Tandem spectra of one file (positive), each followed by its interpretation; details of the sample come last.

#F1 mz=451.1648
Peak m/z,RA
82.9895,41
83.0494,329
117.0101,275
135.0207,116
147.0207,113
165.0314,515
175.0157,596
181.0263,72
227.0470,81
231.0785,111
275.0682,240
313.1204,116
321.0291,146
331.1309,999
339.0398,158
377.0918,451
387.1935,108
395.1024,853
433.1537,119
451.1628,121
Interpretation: Neutral losses: H2O to 433.1537, C4H8 to 395.1024. Tentative composition C19H33O8P2+. It comes off at 8.4 min.

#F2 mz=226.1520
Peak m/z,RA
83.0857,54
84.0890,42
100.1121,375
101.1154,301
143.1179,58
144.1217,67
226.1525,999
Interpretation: Composition C13H21O3+; not identified further. The selected precursor is its M+1 isotope peak. It comes off at 8.4 min.

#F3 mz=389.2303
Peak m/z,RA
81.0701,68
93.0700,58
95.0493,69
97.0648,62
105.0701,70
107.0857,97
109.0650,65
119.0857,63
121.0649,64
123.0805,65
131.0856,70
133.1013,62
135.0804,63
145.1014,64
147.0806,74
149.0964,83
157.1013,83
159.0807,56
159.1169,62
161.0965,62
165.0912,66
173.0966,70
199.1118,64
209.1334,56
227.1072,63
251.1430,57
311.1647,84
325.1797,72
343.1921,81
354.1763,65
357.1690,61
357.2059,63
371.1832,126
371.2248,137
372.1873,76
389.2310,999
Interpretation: Tentative composition C21H34NaO5+. This scan alone may not settle the call. It comes off at 8.4 min.
Possible structures for C21H34O5 [M+Na]+ (probability): Prostaglandin E2 methyl ester, CCCCCC(O)C=CC1C(O)CC(=O)C1CC=CCCCC(=O)OC, p=0.13; Prostaglandin D2 methyl ester, CCCCCC(O)C=CC1C(=O)CC(O)C1CC=CCCCC(=O)OC, p=0.05; none of these, p=0.82

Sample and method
Source given for the study: Ocean Environmental Samples
Mass spectrometer: Q Exactive
Run details: method: Q Exactive
Study: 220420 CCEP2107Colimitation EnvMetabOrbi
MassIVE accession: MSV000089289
